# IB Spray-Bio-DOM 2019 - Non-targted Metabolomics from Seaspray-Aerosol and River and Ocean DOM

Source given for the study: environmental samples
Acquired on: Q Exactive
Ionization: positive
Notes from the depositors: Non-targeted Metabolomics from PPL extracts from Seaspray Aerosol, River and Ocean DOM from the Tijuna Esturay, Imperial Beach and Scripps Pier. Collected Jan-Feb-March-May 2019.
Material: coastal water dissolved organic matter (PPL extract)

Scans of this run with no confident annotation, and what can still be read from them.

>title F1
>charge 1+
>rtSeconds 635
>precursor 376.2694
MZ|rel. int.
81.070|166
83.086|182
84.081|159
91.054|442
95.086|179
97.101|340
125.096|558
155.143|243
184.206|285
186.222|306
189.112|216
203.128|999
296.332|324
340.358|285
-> Ion formula probably C19H38NO6+.

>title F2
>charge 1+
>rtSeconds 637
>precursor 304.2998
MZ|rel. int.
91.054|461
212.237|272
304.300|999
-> [M]+ of C21H38N: Benzododecinium, CCCCCCCCCCCC[N+](C)(C)Cc1ccccc1, or an isomer much like it. Class: Benzene and substituted derivatives.
Ranked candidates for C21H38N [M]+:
- Benzododecinium, CCCCCCCCCCCC[N+](C)(C)Cc1ccccc1 0.97
- something else 0.03

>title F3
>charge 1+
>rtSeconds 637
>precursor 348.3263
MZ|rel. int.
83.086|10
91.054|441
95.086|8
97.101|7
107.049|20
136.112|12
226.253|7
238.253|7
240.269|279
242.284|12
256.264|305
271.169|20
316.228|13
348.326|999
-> Main product ions: 256.264 C16H34NO+, 240.269 C16H34N+, 91.054 C7H7+. Likely formula C23H42NO ([M]+, ion C23H42NO+). Class: Benzene and substituted derivatives.
Ranked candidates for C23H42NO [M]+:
- CCCCCCCCCCCCC(O)C[N+](C)(C)Cc1ccccc1 (in silico) 0.16
- something else 0.84
